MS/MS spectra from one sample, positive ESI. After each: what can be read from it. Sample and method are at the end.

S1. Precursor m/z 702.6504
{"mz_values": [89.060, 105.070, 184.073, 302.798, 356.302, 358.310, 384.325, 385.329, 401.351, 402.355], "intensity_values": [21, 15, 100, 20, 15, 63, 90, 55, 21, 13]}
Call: No confident formula. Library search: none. The spectrum may be mixed. tR 8.8 min. Collision energy 30.

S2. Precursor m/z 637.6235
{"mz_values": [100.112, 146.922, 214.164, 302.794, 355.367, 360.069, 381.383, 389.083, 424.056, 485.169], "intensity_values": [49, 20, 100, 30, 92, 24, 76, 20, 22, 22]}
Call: Ion formula probably C40H81N2O3+. The call may need more than this one scan. Some main peaks are unassigned, so the spectrum may be mixed. tR 8.8 min. Collision energy 30.

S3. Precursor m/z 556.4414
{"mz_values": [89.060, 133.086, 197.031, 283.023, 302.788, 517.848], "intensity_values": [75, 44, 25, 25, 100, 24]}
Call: Ion formula probably C28H62NO9+. tR 8.7 min. Collision energy 30.

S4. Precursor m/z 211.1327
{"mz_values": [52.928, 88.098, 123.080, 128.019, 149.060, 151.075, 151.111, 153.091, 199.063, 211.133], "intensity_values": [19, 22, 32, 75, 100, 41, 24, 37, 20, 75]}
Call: Ion formula probably C12H19O3+. Estimated probability 0.65. tR 8.7 min. Collision energy 30.
Peak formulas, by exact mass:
- m/z 123.080 C8H11O+ (loss of C4H8O2)
- m/z 149.060 C9H9O2+ (loss of C3H10O)
- m/z 151.075 C9H11O2+ (loss of C3H8O)
- m/z 153.091 C9H13O2+ (loss of C3H6O)
- m/z 211.133 C12H19O3+ precursor

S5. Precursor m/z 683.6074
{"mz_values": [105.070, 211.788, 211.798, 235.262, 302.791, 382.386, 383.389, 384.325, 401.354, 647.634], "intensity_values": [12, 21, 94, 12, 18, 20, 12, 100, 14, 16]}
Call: Losses from the precursor: HCl to 647.634. No confident formula. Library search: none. tR 8.8 min. Collision energy 30.

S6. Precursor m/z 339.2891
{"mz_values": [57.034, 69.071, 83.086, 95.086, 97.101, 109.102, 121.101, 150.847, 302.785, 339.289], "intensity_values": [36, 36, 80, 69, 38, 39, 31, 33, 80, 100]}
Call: Composition C21H39O3+; not identified further. Estimated probability 0.97. tR 8.7 min. Collision energy 30.
Peak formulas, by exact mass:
- m/z 57.034 C3H5O+
- m/z 69.071 C5H9+
- m/z 83.086 C6H11+
- m/z 95.086 C7H11+
- m/z 97.101 C7H13+
- m/z 109.102 C8H13+
- m/z 121.101 C9H13+
- m/z 339.289 C21H39O3+ precursor

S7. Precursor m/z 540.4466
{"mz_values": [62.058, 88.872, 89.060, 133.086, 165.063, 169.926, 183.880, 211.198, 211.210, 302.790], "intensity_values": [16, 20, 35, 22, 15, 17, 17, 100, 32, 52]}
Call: No confident formula. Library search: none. tR 8.7 min. Collision energy 30.

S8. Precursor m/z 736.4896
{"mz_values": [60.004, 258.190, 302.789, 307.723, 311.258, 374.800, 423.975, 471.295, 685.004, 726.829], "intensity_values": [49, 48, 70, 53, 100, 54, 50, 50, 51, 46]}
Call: Ion formula probably C41H71NO8P+. A better scan would help confirm this. Some main peaks are unassigned, so the spectrum may be mixed. tR 8.7 min. Collision energy 30.

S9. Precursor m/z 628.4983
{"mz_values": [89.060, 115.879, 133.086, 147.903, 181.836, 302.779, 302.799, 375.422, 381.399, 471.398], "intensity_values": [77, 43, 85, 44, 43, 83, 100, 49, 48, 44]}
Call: Ion formula probably C32H70NO10+. A better scan would help confirm this. Some main peaks are unassigned, so the spectrum may be mixed. tR 8.8 min. Collision energy 30.

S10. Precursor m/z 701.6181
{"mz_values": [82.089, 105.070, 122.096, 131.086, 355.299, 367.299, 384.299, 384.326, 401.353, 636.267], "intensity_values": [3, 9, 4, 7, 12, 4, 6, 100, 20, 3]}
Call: Ion formula probably C44H81N2O4+. tR 8.7 min. Collision energy 30.

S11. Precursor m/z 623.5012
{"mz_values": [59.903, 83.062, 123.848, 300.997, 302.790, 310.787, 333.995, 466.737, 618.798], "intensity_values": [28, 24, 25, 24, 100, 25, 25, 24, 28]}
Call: Likely inorganic or metal-containing ion. Estimated probability 0.65. tR 8.8 min. Collision energy 30.

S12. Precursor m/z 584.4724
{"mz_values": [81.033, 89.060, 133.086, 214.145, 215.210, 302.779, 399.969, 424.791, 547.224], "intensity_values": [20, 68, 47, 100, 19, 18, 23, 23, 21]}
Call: Ion formula probably C30H66NO9+. tR 8.7 min. Collision energy 30.

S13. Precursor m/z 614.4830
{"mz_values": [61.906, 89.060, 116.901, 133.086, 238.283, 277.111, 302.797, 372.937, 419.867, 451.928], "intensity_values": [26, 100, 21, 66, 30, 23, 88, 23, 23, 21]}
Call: Ion formula probably C31H68NO10+. A better scan would help confirm this. Some main peaks are unassigned, so the spectrum may be mixed. tR 8.8 min. Collision energy 30.

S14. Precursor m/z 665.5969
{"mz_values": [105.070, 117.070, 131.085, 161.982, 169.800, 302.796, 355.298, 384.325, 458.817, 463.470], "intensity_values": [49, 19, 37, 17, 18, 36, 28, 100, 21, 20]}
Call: No confident formula. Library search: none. tR 8.9 min. Collision energy 30.

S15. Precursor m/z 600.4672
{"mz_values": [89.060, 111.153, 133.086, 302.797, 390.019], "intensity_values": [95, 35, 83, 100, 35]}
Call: Ion formula probably C30H66NO10+. Estimated probability 0.67. tR 8.7 min. Collision energy 30.
Peak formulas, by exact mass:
- m/z 89.060 C4H9O2+
- m/z 133.086 C6H13O3+

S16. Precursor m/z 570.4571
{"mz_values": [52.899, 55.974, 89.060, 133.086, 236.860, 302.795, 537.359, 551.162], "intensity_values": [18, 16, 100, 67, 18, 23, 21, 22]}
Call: No confident formula. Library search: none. tR 8.8 min. Collision energy 30.

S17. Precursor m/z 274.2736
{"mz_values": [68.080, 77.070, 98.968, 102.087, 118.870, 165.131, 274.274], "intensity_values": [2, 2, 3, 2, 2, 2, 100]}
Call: Ion formula probably C16H36NO2+. tR 8.8 min. Collision energy 30.

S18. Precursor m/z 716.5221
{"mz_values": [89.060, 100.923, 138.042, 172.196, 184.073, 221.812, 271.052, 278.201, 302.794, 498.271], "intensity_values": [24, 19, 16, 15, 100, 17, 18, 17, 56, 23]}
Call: C39H75NO8P+; most likely C39H74NO8P as [M+H]+. No structure assigned. Estimated probability 0.75. The spectrum may be mixed. tR 8.9 min. Collision energy 30.
Peak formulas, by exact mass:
- m/z 184.073 C5H15NO4P+
- m/z 271.052 C15H12O3P+

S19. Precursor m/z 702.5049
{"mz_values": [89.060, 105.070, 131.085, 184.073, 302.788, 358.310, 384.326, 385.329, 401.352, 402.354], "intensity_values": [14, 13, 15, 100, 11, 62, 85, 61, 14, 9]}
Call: Ion formula probably C38H73NO8P+. A better scan would help confirm this. The spectrum may be mixed. tR 8.8 min. Collision energy 30.

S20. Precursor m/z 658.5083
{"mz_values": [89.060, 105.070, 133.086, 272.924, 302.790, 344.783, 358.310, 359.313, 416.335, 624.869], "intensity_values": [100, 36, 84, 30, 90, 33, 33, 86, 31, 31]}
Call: No confident formula. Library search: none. The spectrum may be mixed. tR 8.8 min. Collision energy 30.

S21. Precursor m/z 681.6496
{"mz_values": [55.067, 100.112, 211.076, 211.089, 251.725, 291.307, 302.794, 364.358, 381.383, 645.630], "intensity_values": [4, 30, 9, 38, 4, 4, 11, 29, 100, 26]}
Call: Composition C42H85N2O4+; not identified further. tR 8.7 min. Collision energy 30.

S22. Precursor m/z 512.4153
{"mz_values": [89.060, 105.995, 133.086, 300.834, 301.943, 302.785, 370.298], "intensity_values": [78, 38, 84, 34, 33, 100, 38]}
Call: Ion formula probably C26H58NO8+. Some main peaks are unassigned, so the spectrum may be mixed. tR 8.7 min. Collision energy 30.

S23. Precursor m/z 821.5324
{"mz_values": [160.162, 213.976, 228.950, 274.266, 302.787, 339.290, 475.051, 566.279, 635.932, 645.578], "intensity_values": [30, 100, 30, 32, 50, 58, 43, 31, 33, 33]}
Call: Ion formula probably C46H78O10P+. A better scan would help confirm this. tR 8.7 min. Collision energy 30.

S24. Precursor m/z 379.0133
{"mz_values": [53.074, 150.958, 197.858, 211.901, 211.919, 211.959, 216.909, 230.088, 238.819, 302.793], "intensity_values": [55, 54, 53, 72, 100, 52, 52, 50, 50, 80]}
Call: Likely inorganic or metal-containing ion. Estimated probability 0.65. tR 8.7 min. Collision energy 30.

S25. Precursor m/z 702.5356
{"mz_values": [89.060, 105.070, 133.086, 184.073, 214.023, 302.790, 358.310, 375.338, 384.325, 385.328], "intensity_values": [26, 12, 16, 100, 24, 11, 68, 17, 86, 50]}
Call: No confident formula. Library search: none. The spectrum may be mixed. tR 8.7 min. Collision energy 30.

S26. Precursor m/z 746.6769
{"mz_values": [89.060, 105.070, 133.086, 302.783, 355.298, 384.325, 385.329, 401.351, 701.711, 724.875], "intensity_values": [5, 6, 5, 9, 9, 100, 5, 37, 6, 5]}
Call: Tentative formulas, best first: C44H93NO5P+ (47% of fragment height). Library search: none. tR 8.7 min. Collision energy 30.

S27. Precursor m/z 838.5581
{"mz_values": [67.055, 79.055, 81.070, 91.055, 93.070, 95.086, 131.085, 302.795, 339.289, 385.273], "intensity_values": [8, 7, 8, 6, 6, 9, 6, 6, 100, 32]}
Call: Composition C46H81NO10P+; not identified further. tR 8.8 min. Collision energy 30.

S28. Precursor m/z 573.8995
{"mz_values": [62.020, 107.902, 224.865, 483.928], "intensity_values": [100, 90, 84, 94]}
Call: Likely inorganic or metal-containing ion. Estimated probability 0.65. tR 8.7 min. Collision energy 30.

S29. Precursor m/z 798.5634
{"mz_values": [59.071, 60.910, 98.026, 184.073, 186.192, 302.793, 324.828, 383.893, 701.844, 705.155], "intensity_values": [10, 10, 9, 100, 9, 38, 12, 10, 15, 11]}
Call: C44H81NO9P+; most likely C44H80NO9P as [M+H]+. No structure assigned. Estimated probability 0.75. tR 8.8 min. Collision energy 30.
Peak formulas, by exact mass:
- m/z 184.073 C5H15NO4P+

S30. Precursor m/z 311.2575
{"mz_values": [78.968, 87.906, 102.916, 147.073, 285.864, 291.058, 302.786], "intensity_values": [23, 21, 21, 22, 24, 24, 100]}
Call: Ion formula probably C19H35O3+. A better scan would help confirm this. Some main peaks are unassigned, so the spectrum may be mixed. tR 8.8 min. Collision energy 30.

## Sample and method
Acquired on: Thermo Q Exactive HF-X Orbitrap
Run type: pooled QC
Method: data-dependent MS2, positive mode
Sample metadata: chromatography: Reversed phase; Thermo Accucore C30 (150 x 2.1mm,2.6um); material: Hep3B Cells
Title: Hep3B PNPLA3 wild type and PNPLA3(I148M) lipidomics
Repository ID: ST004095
